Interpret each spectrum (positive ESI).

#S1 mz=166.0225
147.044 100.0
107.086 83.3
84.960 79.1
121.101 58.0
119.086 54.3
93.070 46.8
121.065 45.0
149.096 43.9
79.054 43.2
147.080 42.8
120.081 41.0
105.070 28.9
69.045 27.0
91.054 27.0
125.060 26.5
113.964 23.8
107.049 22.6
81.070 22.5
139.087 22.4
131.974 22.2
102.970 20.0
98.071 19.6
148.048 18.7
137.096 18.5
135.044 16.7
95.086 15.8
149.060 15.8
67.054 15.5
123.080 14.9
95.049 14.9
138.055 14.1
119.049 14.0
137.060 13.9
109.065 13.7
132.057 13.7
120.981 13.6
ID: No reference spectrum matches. No formula scored well. Low-mass fragments fit 95.049 C6H7O+, 69.045 C3H5N2+. Observed at 2.5 min.

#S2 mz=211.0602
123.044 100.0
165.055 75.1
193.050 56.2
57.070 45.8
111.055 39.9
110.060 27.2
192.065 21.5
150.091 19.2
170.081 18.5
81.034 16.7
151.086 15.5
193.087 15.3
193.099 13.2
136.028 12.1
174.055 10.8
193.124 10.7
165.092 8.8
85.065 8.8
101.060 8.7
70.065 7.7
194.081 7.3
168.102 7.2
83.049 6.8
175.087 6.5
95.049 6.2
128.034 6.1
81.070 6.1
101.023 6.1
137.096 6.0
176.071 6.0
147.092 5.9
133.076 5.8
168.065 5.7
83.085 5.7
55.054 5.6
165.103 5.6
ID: Composition C10H11O5+; not identified further. This scan alone may not settle the call. Observed at 1.7 min.

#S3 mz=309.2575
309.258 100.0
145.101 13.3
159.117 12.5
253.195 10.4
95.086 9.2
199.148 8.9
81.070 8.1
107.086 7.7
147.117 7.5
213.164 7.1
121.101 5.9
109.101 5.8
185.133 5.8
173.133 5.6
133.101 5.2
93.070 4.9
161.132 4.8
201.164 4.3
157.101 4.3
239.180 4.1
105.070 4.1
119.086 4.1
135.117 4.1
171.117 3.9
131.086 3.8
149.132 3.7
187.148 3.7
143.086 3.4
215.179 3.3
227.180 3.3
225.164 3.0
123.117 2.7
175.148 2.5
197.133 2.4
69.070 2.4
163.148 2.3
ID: Ion C23H33+, likely [M+H-2H2O]+ of C23H36O2; structure open. Observed at 8.1 min.
Peaks: m/z 69.070 C5H9+; m/z 81.070 C6H9+; m/z 93.070 C7H9+; m/z 95.086 C7H11+; m/z 105.070 C8H9+; m/z 107.086 C8H11+; m/z 109.101 C8H13+; m/z 119.086 C9H11+ (C14H22 lost); m/z 121.101 C9H13+ (C14H20 lost); m/z 123.117 C9H15+ (C14H18 lost); m/z 131.086 C10H11+ (C13H22 lost); m/z 133.101 C10H13+ (C13H20 lost); m/z 135.117 C10H15+ (C13H18 lost); m/z 143.086 C11H11+ (C12H22 lost); m/z 145.101 C11H13+ (C12H20 lost); m/z 147.117 C11H15+ (C12H18 lost); m/z 149.132 C11H17+ (C12H16 lost); m/z 157.101 C12H13+ (C11H20 lost); m/z 159.117 C12H15+ (C11H18 lost); m/z 161.132 C12H17+ (C11H16 lost); m/z 163.148 C12H19+ (C11H14 lost); m/z 171.117 C13H15+ (C10H18 lost); m/z 173.133 C13H17+ (C10H16 lost); m/z 175.148 C13H19+ (C10H14 lost); m/z 185.133 C14H17+ (C9H16 lost); m/z 187.148 C14H19+ (C9H14 lost); m/z 197.133 C15H17+ (C8H16 lost); m/z 199.148 C15H19+ (C8H14 lost); m/z 201.164 C15H21+ (C8H12 lost); m/z 213.164 C16H21+ (C7H12 lost); m/z 215.179 C16H23+ (C7H10 lost); m/z 225.164 C17H21+ (C6H12 lost); m/z 227.180 C17H23+ (C6H10 lost); m/z 239.180 C18H23+ (C5H10 lost); m/z 253.195 C19H25+ (C4H8 lost); m/z 309.258 C23H33+ precursor

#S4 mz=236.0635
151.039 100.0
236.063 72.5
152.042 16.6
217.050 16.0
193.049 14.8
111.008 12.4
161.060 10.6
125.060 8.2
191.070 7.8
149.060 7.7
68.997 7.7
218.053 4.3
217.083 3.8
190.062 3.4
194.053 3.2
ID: Ion C12H11O5+, likely [M+H]+ of C12H10O5; structure open. The selected precursor is its M+1 isotope peak. Observed at 2.9 min.

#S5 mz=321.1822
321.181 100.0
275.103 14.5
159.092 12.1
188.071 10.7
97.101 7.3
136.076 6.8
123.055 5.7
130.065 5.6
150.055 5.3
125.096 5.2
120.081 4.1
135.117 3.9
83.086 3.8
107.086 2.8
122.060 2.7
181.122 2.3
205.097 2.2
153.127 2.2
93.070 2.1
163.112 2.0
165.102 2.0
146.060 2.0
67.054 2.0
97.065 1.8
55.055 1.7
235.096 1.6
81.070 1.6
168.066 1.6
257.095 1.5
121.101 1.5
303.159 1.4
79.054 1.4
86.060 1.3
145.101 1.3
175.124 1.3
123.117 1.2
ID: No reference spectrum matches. No formula scored well. Low-mass fragments fit 168.066 C8H10NO3+, 165.102 C9H13N2O+, 163.112 C11H15O+, 159.092 C10H11N2+, 153.127 C10H17O+, 145.101 C11H13+, 136.076 C8H10NO+, 135.117 C10H15+, 130.065 C9H8N+, 125.096 C8H13O+, 123.117 C9H15+, 123.055 C6H7N2O+, 122.060 C7H8NO+, 121.101 C9H13+, 120.081 C8H10N+, 107.086 C8H11+, 97.101 C7H13+, 97.065 C6H9O+, 93.070 C7H9+, 86.060 C4H8NO+, 83.086 C6H11+, 81.070 C6H9+, 79.054 C6H7+, 67.054 C5H7+, 55.055 C4H7+. Observed at 2.8 min.

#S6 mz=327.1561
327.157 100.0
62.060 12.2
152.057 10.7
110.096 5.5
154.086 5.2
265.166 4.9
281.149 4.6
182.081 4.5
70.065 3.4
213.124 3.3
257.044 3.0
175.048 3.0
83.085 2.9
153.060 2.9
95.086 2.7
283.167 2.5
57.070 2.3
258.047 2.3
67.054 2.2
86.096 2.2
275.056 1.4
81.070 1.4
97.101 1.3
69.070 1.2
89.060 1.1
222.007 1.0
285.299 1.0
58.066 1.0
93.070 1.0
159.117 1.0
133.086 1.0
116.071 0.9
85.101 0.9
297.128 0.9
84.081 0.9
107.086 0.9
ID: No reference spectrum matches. No formula scored well. Neutral losses: CO2 to 283.167. Low-mass fragments fit 159.117 C12H15+, 154.086 C8H12NO2+, 133.086 C6H13O3+, 116.071 C5H10NO2+, 110.096 C7H12N+, 107.086 C8H11+, 97.101 C7H13+, 95.086 C7H11+, 93.070 C7H9+, 89.060 C4H9O2+, 86.096 C5H12N+, 85.101 C6H13+, 84.081 C5H10N+, 83.085 C6H11+, 81.070 C6H9+, 70.065 C4H8N+, 69.070 C5H9+, 67.054 C5H7+, 62.060 C2H8NO+, 58.066 C3H8N+, 57.070 C4H9+. Observed at 0.7 min.

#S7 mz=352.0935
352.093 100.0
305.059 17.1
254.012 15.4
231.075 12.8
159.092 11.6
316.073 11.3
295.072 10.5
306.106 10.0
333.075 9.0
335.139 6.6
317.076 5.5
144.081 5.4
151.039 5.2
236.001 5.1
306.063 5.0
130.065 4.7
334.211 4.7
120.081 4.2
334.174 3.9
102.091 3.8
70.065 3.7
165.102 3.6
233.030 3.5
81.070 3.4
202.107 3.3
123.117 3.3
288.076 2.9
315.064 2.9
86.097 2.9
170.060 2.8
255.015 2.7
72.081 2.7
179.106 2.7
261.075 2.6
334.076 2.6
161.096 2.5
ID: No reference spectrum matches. No formula scored well. Neutral losses: 2 H2O to 316.073. Low-mass fragments fit 144.081 C10H10N+, 130.065 C9H8N+, 123.117 C9H15+, 120.081 C8H10N+, 102.091 C5H12NO+, 86.097 C5H12N+, 81.070 C6H9+, 72.081 C4H10N+, 70.065 C4H8N+. Observed at 3.5 min.

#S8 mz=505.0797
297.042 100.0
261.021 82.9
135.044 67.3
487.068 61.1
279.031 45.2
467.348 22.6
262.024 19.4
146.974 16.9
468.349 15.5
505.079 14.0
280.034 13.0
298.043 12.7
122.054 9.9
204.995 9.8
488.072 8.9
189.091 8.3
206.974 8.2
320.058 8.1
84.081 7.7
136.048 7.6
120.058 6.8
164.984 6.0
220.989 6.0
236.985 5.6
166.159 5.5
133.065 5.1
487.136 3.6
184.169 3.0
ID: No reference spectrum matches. No formula scored well. Neutral losses: H2O to 487.068. Low-mass fragments fit 166.159 C11H20N+, 84.081 C5H10N+. Observed at 2.3 min.

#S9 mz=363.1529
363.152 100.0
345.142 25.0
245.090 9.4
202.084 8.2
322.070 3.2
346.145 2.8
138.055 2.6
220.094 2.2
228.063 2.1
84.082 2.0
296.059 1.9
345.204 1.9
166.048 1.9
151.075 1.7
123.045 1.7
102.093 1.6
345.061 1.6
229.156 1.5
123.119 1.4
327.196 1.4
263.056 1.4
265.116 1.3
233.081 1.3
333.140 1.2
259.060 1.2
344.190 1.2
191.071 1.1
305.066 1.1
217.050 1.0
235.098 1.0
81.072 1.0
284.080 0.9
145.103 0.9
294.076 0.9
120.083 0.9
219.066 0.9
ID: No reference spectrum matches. Tentative formulas, best first: C16H24N2NaO6+, score 0.74. If right, neutral C16H24N2O6, [M+Na]+. Under C16H24N2NaO6+: peaks explained: 345.142 C16H22N2NaO5+, 265.116 C11H18N2NaO4+, 245.090 C11H14N2NaO3+, 235.098 C13H15O4+, 233.081 C13H13O4+, 228.063 C11H11NNaO3+, 220.094 C10H15NNaO3+, 202.084 C10H13NNaO2+, 191.071 C11H11O3+, 166.048 C6H9NNaO3+, 151.075 C9H11O2+, 138.055 C7H8NO2+, 123.045 C7H7O2+. Neutral losses: H2O to 345.142. Observed at 2.9 min.

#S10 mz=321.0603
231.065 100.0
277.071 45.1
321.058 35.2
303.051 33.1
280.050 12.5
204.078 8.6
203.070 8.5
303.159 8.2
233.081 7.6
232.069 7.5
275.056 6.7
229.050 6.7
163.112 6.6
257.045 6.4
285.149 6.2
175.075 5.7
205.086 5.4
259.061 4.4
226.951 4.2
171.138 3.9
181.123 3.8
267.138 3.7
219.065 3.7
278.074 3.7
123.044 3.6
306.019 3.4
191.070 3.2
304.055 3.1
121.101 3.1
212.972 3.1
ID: [M+H]+ of C15H12O8; a weak lead is alternarian acid, COc1cc(O)c(C(=O)O)c(-c2c(C)cc(C(=O)O)oc2=O)c1 or something close to it. Observed at 5.3 min.
Possible structures for C15H12O8 [M+H]+ (probability): alternarian acid, COc1cc(O)c(C(=O)O)c(-c2c(C)cc(C(=O)O)oc2=O)c1: 0.10; Alternatain B, COc1cc(O)c(C(=O)O)c(-c2cc(=O)oc(C(=O)O)c2C)c1: 0.05; something else: 0.85
Peaks: m/z 175.075 C11H11O2+ (C4H2O6 lost); m/z 203.070 C12H11O3+ (C3H2O5 lost); m/z 205.086 C12H13O3+ (C3O5 lost); m/z 229.050 C13H9O4+ (C2H4O4 lost); m/z 231.065 C13H11O4+ (C2H2O4 lost); m/z 233.081 C13H13O4+ (C2O4 lost); m/z 257.045 C14H9O5+ (CH2O2 + H2O lost); m/z 259.061 C14H11O5+ (CH2O3 lost); m/z 277.071 C14H13O6+ (CO2 lost); m/z 303.051 C15H11O7+ (H2O lost); m/z 321.058 C15H13O8+ precursor

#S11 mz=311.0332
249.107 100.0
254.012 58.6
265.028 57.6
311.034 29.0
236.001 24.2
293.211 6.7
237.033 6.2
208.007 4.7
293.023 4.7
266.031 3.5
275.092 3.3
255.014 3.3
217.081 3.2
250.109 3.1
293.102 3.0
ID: Ion formula probably C12H11N2O6S+. Observed at 2.9 min.
Possible structures for C12H10N2O6S [M+H]+ (probability): O=C1C2=C(C=CC(C(=O)O)N2)C(=O)C2=C1NCCS2(=O)=O: 0.19; something else: 0.81
Peaks: m/z 208.007 C9H6NO3S+ (C3H5NO3 lost); m/z 236.001 C10H6NO4S+ (C2H5NO2 lost); m/z 237.033 C10H9N2O3S+ (C2H2O3 lost); m/z 254.012 C10H8NO5S+ (C2H3NO lost); m/z 265.028 C11H9N2O4S+ (CH2O2 lost); m/z 293.023 C12H9N2O5S+ (H2O lost); m/z 311.034 C12H11N2O6S+ precursor

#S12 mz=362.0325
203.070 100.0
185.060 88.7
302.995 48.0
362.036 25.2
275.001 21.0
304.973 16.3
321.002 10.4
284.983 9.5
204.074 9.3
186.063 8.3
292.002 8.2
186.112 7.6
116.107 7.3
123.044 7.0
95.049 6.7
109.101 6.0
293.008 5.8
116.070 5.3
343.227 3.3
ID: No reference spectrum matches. No formula scored well. Low-mass fragments fit 123.044 C7H7O2+, 116.107 C6H14NO+, 116.070 C5H10NO2+, 109.101 C8H13+, 95.049 C6H7O+. Observed at 1.9 min.

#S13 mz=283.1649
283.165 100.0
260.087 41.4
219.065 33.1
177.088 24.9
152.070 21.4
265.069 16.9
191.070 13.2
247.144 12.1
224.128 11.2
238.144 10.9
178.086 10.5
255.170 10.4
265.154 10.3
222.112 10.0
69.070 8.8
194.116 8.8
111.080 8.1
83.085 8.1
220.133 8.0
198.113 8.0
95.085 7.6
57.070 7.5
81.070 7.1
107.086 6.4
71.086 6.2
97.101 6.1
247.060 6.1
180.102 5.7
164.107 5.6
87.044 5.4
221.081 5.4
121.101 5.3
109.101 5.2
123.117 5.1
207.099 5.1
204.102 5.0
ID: Ion formula probably C14H23N2O4+. This ion alone may not settle the call. Observed at 3.4 min.
Peaks: m/z 57.070 C4H9+; m/z 69.070 C5H9+; m/z 71.086 C5H11+; m/z 81.070 C6H9+; m/z 83.085 C6H11+; m/z 87.044 C4H7O2+ (C10H16N2O2 lost); m/z 95.085 C7H11+ (C7H12N2O4 lost); m/z 97.101 C7H13+ (C7H10N2O4 lost); m/z 107.086 C8H11+ (C6H12N2O4 lost); m/z 109.101 C8H13+ (C6H10N2O4 lost); m/z 111.080 C7H11O+ (C7H12N2O3 lost); m/z 121.101 C9H13+ (C5H10N2O4 lost); m/z 123.117 C9H15+ (C5H8N2O4 lost); m/z 152.070 C8H10NO2+ (C6H13NO2 lost); m/z 164.107 C10H14NO+ (C4H9NO3 lost); m/z 178.086 C10H12NO2+ (C4H11NO2 lost); m/z 180.102 C10H14NO2+ (C4H9NO2 lost); m/z 191.070 C11H11O3+ (C3H12N2O lost); m/z 198.113 C10H16NO3+ (C4H7NO lost); m/z 204.102 C12H14NO2+ (C2H9NO2 lost); m/z 220.133 C13H18NO2+ (CH5NO2 lost); m/z 222.112 C12H16NO3+ (C2H7NO lost); m/z 224.128 C12H18NO3+ (C2H5NO lost); m/z 238.144 C13H20NO3+ (CH3NO lost); m/z 247.144 C14H19N2O2+ (2 H2O lost); m/z 255.170 C13H23N2O3+ (CO lost); m/z 265.154 C14H21N2O3+ (H2O lost); m/z 283.165 C14H23N2O4+ precursor

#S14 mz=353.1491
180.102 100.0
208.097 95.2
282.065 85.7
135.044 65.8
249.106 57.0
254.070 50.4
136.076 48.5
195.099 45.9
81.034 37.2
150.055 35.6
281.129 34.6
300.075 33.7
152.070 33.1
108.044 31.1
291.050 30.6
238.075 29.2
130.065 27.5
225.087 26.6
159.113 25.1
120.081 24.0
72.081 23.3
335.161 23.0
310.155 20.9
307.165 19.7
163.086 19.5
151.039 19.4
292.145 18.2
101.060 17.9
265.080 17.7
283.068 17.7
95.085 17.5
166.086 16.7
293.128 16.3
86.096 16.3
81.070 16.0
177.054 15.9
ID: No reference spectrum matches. No formula scored well. Neutral losses: C2H4O2 to 293.128. Low-mass fragments fit 163.086 C9H11N2O+, 152.070 C8H10NO2+, 136.076 C8H10NO+, 130.065 C9H8N+, 120.081 C8H10N+, 108.044 C6H6NO+, 101.060 C5H9O2+, 95.085 C7H11+, 86.096 C5H12N+, 81.070 C6H9+, 81.034 C5H5O+, 72.081 C4H10N+. Observed at 2.7 min.

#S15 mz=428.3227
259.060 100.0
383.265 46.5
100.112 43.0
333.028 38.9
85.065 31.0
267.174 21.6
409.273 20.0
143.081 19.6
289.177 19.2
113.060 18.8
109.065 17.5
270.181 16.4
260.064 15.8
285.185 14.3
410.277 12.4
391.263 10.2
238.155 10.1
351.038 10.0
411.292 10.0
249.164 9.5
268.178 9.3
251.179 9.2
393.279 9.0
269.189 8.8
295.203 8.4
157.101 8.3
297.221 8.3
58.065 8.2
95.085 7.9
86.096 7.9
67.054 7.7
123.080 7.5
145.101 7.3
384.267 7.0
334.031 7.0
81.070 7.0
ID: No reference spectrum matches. No formula scored well. Neutral losses: C2H7N to 383.265. Low-mass fragments fit 157.101 C12H13+, 145.101 C11H13+, 143.081 C6H11N2O2+, 123.080 C8H11O+, 113.060 C6H9O2+, 109.065 C7H9O+, 100.112 C6H14N+, 95.085 C7H11+, 86.096 C5H12N+, 85.065 C5H9O+, 81.070 C6H9+, 67.054 C5H7+, 58.065 C3H8N+. Observed at 4.5 min.

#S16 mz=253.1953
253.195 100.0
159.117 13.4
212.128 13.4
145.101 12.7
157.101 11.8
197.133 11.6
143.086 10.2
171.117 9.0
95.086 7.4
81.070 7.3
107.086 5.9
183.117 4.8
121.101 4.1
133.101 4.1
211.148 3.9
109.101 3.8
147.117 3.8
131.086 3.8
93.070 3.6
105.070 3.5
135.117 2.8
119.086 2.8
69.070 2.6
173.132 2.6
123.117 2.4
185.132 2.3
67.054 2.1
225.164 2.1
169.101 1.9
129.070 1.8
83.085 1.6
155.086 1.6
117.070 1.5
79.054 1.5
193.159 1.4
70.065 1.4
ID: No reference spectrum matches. No formula scored well. Neutral losses: C2H4 to 225.164, C3H6 to 211.148, C4H8 to 197.133, C5H8 to 185.132. Low-mass fragments fit 173.132 C13H17+, 171.117 C13H15+, 169.101 C13H13+, 159.117 C12H15+, 157.101 C12H13+, 155.086 C12H11+, 147.117 C11H15+, 145.101 C11H13+, 143.086 C11H11+, 135.117 C10H15+, 133.101 C10H13+, 131.086 C10H11+, 129.070 C10H9+, 123.117 C9H15+, 121.101 C9H13+, 119.086 C9H11+, 117.070 C9H9+, 109.101 C8H13+, 107.086 C8H11+, 105.070 C8H9+, 95.086 C7H11+, 93.070 C7H9+, 83.085 C6H11+, 81.070 C6H9+, 79.054 C6H7+, 69.070 C5H9+, 67.054 C5H7+. Observed at 8.1 min.

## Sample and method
Organism or sample type: Alternaria
Mass spectrometer: Q Exactive
Method: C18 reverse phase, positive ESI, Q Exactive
Material: fungal culture extract
Time: 3 weeks
Extract: ethyl acetate
Data set: Chemical and Genetic Fungal Diversity
Accession: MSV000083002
